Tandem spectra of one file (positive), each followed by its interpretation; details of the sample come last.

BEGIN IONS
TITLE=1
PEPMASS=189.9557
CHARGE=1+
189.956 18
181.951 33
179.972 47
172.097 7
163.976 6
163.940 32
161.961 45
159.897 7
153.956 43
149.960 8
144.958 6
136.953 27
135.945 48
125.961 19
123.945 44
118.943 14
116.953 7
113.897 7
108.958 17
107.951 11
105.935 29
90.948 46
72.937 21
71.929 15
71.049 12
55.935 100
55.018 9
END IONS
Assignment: Reads as inorganic or metal-containing ion. Eluted at 405 s.

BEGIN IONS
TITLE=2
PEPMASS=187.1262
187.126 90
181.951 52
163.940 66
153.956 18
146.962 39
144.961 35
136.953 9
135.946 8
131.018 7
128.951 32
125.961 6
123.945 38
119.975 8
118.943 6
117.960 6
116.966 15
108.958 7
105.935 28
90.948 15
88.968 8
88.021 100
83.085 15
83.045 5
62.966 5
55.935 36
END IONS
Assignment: The ion is C9H19N2S+. A better scan would help confirm this. Much of the strong signal is not assigned to this ion. Eluted at 403 s.

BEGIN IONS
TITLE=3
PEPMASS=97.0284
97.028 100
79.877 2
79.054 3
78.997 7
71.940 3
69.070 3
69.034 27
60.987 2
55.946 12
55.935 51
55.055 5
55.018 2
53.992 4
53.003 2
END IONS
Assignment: Tentative composition C5H5O2+. Eluted at 404 s.

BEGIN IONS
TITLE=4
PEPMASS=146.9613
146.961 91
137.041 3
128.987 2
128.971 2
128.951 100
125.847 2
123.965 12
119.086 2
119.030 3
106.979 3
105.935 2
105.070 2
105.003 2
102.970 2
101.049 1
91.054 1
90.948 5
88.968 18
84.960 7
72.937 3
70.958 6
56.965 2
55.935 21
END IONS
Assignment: Reads as inorganic or metal-containing ion. Eluted at 402 s.

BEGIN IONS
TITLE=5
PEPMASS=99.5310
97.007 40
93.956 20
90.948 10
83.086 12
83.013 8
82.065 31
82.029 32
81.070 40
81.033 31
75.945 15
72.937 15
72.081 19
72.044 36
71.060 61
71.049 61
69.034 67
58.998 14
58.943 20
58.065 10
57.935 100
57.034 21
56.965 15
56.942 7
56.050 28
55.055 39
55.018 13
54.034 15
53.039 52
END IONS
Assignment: Not annotated. Eluted at 403 s.

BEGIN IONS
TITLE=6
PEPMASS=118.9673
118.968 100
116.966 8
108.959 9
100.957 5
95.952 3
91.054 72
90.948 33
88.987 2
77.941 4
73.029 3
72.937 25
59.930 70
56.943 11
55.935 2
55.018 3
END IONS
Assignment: Reads as inorganic or metal-containing ion. Eluted at 404 s.

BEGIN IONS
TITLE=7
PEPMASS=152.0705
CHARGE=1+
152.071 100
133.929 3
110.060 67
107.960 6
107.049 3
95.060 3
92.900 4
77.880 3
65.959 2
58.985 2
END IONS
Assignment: Ion C8H10NO2+, likely [M+H]+ of C8H9NO2; structure open. A better scan would help confirm this. Eluted at 405 s.
Annotated peaks: 107.049 = C7H7O+ (CH3NO lost) | 110.060 = C6H8NO+ (C2H2O lost) | 152.071 = precursor
Structure candidates for C8H9NO2 [M+H]+, most likely first: Acetaminophen, CC(=O)Nc1ccc(O)cc1 0.40 | 1-(5-amino-2-hydroxyphenyl)ethanone, CC(=O)c1cc(N)ccc1O 0.04 | other 0.56

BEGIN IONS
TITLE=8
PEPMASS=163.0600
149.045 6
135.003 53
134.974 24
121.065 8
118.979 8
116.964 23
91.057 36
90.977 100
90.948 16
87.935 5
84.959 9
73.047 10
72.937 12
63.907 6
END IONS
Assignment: The ion is C6H11O5+. This ion alone may not settle the call. Much of the strong signal is not assigned to this ion. Eluted at 403 s.

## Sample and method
Sample origin: Homo sapiens
Sample metadata: material: serum (reference material SRM 971); method: LC-MS/MS positive, data-dependent MS2 setting IE1
Study: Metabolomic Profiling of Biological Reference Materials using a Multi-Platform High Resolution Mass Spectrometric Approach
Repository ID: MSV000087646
